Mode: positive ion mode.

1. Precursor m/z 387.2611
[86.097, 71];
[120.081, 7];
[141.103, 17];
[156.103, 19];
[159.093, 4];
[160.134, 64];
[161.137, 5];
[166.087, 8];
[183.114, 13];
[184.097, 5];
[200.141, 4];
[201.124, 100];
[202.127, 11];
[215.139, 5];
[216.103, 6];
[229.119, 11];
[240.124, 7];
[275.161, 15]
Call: Best ion formula, uncertain: C18H35N4O5+. Confidence 0.61. Observed at 4.0 min.
Peaks:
- 275.161: C12H23N2O5+ loss of C6H12N2
- 240.124: C12H18NO4+ loss of C6H17N3O
- 229.119: C10H17N2O4+ loss of C8H18N2O
- 215.139: C10H19N2O3+ loss of C8H16N2O2
- 201.124: C9H17N2O3+ loss of C9H18N2O2
- 200.141: C9H18N3O2+ loss of C9H17NO3
- 184.097: C9H14NO3+
- 183.114: C9H15N2O2+
- 166.087: C9H12NO2+
- 160.134: C8H18NO2+
- 156.103: C8H14NO2+
- 141.103: C7H13N2O+
- 86.097: C5H12N+

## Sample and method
Source given for the study: food metagenome
Mass spectrometer: maXis
Preparation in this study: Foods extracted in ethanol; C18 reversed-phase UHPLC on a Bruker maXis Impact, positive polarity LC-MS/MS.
Material: food
Method: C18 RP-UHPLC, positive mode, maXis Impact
Extract: ethanol
Dose: 1x dilution
Project: FOOD Project - Plate 1
MassIVE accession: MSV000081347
